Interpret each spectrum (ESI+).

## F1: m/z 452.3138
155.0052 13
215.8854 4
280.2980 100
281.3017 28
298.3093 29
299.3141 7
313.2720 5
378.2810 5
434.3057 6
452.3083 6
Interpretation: Best ion formula, uncertain: C22H47NO6P+. The call may need more than this one scan. tR 7.0 min.

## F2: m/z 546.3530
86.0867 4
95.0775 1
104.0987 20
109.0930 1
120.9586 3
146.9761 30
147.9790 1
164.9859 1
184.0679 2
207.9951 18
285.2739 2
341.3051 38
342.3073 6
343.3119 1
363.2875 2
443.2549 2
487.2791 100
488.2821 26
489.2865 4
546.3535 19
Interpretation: Tentatively the lipid LPC 18:0 (C26H54NO7P, [M+Na]+). tR 7.1 min.
Annotated peaks: 546.3535: precursor | 487.2791: C23H45NaO7P+ (loss of C3H9N) | 341.3051: C21H41O3+

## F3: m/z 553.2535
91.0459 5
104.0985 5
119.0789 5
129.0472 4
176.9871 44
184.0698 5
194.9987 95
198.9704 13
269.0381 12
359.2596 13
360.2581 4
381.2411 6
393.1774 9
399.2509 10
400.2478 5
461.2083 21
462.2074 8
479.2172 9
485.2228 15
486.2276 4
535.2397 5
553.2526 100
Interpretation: Probably LPG 20:5, C26H43O9P, as [M+Na]+. A better scan would help confirm this. tR 6.8 min.
Annotated peaks: 553.2526: precursor | 359.2596: C23H35O3+

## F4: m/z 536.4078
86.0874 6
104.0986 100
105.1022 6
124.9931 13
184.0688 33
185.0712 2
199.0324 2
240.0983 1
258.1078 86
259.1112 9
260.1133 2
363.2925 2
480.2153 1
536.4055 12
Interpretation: Best ion formula, uncertain: C28H59NO6P+. A better scan would help confirm this. Much of the strong signal is not assigned to this ion. tR 7.4 min.

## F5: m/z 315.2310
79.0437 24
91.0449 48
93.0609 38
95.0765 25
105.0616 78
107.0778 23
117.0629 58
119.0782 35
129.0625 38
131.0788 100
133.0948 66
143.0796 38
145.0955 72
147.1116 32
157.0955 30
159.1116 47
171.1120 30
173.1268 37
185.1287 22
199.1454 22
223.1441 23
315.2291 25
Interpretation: Best ion formula, uncertain: C21H31O2+. A better scan would help confirm this. Much of the strong signal is not assigned to this ion. tR 7.4 min.

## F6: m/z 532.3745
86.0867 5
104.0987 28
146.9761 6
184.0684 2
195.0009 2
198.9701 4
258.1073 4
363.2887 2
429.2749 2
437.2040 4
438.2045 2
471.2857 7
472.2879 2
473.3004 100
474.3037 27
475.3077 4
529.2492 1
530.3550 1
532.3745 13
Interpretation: Ion C26H56NNaO6P+, likely [M+Na]+ of C26H56NO6P; structure open. Class: Glycerophospholipids. A better scan would help confirm this. tR 7.5 min.
Annotated peaks: 532.3745: precursor | 473.3004: C23H47NaO6P+ (loss of C3H9N)

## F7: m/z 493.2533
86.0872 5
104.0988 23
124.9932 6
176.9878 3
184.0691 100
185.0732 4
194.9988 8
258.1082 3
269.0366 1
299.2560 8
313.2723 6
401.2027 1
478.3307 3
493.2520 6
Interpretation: Best ion formula, uncertain: C21H43NaO9P+. tR 6.8 min.

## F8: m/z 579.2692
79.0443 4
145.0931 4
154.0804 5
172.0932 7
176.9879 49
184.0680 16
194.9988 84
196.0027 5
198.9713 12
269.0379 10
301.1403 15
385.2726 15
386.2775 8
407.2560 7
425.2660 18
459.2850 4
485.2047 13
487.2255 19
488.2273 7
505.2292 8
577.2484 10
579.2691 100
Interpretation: Tentatively the lipid LPG 22:6 (C28H45O9P, [M+Na]+). A better scan would help confirm this. tR 7.1 min.
Annotated peaks: 579.2691: precursor | 487.2255: C27H36O6P+ (loss of CH9NaO3) | 386.2775: C23H39NaO3+•

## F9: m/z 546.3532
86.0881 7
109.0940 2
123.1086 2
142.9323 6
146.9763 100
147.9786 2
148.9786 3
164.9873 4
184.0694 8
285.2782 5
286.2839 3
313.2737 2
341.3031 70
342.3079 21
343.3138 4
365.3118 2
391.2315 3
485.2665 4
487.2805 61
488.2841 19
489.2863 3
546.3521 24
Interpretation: Composition C26H54NNaO7P+; not identified further. A better scan would help confirm this. tR 7.1 min.

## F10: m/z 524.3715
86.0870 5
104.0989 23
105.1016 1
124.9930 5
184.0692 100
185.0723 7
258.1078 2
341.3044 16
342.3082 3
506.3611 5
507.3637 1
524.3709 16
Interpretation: Composition C26H55NO7P+; not identified further. A better scan would help confirm this. tR 7.2 min.

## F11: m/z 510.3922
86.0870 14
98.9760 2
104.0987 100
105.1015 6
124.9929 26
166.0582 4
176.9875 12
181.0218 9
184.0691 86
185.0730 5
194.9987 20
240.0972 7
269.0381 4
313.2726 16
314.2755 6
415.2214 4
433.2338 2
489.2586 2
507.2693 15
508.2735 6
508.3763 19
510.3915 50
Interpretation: Composition C26H57NO6P+; not identified further. Much of the strong signal is not assigned to this ion. tR 7.4 min.

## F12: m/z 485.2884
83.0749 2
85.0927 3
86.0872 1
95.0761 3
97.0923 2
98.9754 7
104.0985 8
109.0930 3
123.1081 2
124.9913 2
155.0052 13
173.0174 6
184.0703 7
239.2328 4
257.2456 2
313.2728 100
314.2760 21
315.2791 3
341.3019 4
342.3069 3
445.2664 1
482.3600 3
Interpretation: Tentatively the lipid LPG 16:0 (C22H45O9P, [M+H]+). A better scan would help confirm this. tR 7.4 min.
Annotated peaks: 313.2728: C19H37O3+

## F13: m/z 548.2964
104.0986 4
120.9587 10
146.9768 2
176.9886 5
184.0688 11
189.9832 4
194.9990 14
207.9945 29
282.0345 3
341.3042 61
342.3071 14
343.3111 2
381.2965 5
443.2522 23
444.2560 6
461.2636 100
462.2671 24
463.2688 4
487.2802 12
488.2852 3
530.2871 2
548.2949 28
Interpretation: Tentatively the lipid LPS 18:0 (C24H48NO9P, [M+Na]+). tR 7.4 min.
Annotated peaks: 548.2949: precursor | 487.2802: C23H45NaO7P+ (loss of CH3NO2) | 461.2636: C21H43NaO7P+ (loss of C3H5NO2) | 443.2522: C21H41NaO6P+ | 381.2965: C21H42NaO4+ | 341.3042: C21H41O3+

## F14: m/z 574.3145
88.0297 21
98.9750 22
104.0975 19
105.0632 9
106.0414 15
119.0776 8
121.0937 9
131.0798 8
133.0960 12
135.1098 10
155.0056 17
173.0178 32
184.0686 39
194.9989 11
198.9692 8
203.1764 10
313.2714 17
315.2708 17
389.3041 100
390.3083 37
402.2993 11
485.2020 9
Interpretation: Probably LPS 22:4, C28H48NO9P, as [M+H]+. tR 7.0 min.

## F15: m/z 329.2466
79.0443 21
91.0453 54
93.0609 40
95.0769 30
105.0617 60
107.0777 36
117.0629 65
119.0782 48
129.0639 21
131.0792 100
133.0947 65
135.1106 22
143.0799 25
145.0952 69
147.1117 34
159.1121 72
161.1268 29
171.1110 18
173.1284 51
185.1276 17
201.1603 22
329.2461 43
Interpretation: Best ion formula, uncertain: C22H33O2+. A better scan would help confirm this. Much of the strong signal is not assigned to this ion. tR 7.0 min.

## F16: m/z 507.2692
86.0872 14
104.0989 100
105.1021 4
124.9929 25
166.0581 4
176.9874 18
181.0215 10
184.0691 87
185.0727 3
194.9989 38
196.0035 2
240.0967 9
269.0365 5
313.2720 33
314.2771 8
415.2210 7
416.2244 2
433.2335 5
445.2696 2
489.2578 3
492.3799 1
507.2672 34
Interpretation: Best ion formula, uncertain: C22H45NaO9P+. A better scan would help confirm this. tR 7.4 min.

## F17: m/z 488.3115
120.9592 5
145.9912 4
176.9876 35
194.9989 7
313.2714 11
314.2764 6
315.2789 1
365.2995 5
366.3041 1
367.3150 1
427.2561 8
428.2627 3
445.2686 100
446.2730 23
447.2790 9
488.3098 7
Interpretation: Tentatively the lipid LPE O-18:1 (C23H48NO6P, [M+Na]+). A better scan would help confirm this. tR 7.3 min.
Annotated peaks: 488.3098: precursor | 445.2686: C21H43NaO6P+ (loss of C2H5N) | 427.2561: C21H41NaO5P+ (loss of C2H7NO)

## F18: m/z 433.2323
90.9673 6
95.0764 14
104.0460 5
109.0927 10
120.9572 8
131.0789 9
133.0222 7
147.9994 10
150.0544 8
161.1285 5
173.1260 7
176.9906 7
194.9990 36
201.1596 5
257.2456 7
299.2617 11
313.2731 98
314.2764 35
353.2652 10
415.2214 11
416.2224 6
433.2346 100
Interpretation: Composition C19H39NaO7P+; not identified further. tR 7.5 min.

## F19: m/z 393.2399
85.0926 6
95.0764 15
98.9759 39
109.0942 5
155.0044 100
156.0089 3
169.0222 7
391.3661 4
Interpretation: Composition C19H38O6P+; not identified further. A better scan would help confirm this. tR 7.5 min.

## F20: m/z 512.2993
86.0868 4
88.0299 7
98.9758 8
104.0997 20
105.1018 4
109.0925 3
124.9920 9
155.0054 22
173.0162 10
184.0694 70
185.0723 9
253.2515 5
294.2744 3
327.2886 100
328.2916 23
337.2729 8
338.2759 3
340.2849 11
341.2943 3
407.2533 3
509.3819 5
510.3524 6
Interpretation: Tentatively the lipid LPS 17:0 (C23H46NO9P, [M+H]+). tR 7.0 min.
Annotated peaks: 340.2849: C20H38NO3+ | 337.2729: C21H37O3+ | 327.2886: C20H39O3+ | 253.2515: C17H33O+

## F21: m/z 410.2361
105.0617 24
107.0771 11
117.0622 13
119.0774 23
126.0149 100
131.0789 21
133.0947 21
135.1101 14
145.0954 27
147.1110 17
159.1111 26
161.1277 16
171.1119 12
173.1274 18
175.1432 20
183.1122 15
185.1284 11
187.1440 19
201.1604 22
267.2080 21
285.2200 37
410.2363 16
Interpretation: No confident formula. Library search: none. tR 6.9 min.

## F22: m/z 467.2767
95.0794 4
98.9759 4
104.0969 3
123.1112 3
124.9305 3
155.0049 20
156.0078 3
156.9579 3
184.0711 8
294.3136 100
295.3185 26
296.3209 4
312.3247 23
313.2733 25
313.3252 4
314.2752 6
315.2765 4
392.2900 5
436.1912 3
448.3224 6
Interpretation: Best ion formula, uncertain: C22H44O8P+. Another ion of the same compound would help confirm this. tR 7.4 min.

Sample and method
Organism: Kyphosus hawaiiensis
Mass spectrometer: maXis
Study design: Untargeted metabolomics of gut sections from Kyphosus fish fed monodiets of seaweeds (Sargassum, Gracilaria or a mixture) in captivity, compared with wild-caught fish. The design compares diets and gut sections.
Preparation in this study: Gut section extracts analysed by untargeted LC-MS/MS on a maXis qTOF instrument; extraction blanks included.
Sample metadata: treatment: wild diet; setting: wild-caught; material: gut (foregut or midgut)
Title: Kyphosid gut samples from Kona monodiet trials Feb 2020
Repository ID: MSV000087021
